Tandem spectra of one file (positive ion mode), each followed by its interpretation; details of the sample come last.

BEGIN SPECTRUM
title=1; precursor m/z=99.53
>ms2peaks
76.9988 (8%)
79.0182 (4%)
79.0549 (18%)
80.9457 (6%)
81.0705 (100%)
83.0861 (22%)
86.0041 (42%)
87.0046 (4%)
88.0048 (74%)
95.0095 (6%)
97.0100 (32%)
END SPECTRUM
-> Formula: undetermined. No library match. Retention 4.4 min.

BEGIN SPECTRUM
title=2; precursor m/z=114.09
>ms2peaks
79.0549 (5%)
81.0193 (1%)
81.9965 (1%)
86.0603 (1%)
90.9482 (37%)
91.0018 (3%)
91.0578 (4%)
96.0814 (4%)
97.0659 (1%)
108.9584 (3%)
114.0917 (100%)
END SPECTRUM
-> By mass alone: 96.0814 C6H10N+. Formula: undetermined. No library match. Retention 4.4 min.

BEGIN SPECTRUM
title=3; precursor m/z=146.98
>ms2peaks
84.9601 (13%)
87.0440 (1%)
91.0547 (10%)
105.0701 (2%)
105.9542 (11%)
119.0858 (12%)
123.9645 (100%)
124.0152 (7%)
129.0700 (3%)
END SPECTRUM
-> Reads as inorganic or metal-containing ion. This scan alone may not settle the call. Retention 4.3 min.

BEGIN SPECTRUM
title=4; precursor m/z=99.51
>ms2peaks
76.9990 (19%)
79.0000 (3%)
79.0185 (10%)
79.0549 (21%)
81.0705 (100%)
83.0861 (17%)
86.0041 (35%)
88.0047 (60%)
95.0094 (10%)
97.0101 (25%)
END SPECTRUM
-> Formula: undetermined. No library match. Retention 4.3 min.

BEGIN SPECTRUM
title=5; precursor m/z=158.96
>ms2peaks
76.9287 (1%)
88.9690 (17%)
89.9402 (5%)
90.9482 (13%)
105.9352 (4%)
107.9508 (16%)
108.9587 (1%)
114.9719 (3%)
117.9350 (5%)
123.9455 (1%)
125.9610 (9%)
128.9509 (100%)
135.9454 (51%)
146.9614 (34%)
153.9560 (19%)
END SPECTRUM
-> Reads as inorganic or metal-containing ion. Retention 4.3 min.

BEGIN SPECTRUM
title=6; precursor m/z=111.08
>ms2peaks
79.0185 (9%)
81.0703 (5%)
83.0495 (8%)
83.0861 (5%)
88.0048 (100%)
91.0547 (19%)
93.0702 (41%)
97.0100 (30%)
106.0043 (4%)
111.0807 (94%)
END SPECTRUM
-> Formula: undetermined. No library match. Retention 4.4 min.

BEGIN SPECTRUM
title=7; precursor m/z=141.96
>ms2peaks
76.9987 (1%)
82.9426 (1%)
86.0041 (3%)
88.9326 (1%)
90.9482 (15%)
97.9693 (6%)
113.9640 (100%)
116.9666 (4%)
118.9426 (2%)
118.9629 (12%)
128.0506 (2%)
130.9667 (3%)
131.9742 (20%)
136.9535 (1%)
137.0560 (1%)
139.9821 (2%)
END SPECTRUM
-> Reads as inorganic or metal-containing ion. Retention 4.3 min.

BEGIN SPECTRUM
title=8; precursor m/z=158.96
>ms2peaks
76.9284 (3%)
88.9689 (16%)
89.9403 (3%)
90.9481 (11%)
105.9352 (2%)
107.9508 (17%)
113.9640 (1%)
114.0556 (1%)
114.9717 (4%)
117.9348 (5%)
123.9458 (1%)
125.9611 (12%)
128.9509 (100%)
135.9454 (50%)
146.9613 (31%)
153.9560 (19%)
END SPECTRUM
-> Reads as inorganic or metal-containing ion. Retention 4.4 min.

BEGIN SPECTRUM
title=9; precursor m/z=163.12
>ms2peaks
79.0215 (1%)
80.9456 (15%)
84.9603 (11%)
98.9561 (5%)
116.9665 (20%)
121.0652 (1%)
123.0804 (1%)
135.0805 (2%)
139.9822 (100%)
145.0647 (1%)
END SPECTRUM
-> Reads as inorganic or metal-containing ion. Retention 4.3 min.

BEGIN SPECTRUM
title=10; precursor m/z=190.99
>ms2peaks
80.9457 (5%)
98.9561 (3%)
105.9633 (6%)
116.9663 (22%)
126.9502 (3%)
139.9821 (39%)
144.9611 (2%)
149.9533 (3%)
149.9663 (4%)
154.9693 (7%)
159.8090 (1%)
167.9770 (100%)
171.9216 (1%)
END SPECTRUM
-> Reads as inorganic or metal-containing ion. Retention 4.3 min.

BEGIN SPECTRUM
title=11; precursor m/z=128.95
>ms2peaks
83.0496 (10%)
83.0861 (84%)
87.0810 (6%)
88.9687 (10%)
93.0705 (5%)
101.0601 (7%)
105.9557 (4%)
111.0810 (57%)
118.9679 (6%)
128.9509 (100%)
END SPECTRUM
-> Formula: undetermined. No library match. Retention 4.4 min.

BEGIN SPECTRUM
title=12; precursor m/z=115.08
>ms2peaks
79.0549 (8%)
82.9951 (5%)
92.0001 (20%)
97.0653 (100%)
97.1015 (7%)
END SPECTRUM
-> Formula: undetermined. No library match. Retention 4.3 min.

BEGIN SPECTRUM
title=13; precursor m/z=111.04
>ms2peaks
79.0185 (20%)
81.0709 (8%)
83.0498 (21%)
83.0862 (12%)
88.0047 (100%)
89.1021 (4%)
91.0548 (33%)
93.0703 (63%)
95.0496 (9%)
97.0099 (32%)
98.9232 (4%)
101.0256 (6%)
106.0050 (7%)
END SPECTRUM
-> Formula: undetermined. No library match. Retention 4.3 min.

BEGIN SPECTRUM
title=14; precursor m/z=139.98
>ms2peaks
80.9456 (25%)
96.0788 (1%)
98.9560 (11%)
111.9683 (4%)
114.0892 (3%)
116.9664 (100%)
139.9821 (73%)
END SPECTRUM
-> Reads as inorganic or metal-containing ion. Retention 4.3 min.

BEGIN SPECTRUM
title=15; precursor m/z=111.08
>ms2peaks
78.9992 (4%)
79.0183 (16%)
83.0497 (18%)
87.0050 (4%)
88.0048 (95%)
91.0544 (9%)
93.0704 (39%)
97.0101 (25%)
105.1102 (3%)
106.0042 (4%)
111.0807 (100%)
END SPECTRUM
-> By mass alone: 93.0704 C7H9+. Formula: undetermined. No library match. Retention 4.3 min.

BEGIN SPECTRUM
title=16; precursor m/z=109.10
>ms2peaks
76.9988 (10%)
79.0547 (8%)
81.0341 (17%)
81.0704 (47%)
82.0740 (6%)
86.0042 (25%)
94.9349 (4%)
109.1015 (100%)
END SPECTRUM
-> By mass alone: 81.0704 C6H9+, 79.0547 C6H7+. Formula: undetermined. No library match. Retention 4.4 min.

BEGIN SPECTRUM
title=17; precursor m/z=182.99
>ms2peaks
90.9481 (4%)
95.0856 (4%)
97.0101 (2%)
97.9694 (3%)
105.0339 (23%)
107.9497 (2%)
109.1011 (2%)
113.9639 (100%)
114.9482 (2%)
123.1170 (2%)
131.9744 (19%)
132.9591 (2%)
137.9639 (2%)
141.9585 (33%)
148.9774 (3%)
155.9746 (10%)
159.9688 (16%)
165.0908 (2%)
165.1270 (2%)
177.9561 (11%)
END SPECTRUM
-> Reads as inorganic or metal-containing ion. Retention 4.3 min.

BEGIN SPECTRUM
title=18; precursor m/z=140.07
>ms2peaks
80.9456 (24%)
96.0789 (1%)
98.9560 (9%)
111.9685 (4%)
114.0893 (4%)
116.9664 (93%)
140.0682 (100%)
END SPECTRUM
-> Reads as inorganic or metal-containing ion. Retention 4.3 min.

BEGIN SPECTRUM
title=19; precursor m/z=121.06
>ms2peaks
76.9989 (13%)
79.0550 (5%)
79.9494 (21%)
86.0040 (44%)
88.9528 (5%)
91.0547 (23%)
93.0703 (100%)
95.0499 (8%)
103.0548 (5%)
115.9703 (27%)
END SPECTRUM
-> Formula: undetermined. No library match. Retention 4.3 min.

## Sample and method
Mass spectrometer: Q Exactive
Run details: material: mixture of 137 standard compounds; method: Q Exactive; run type: standard; dose: 1 nM
Dataset: 137 Standarts QE No Background
Tags: Calibration Curve, 137 Standards
Accession: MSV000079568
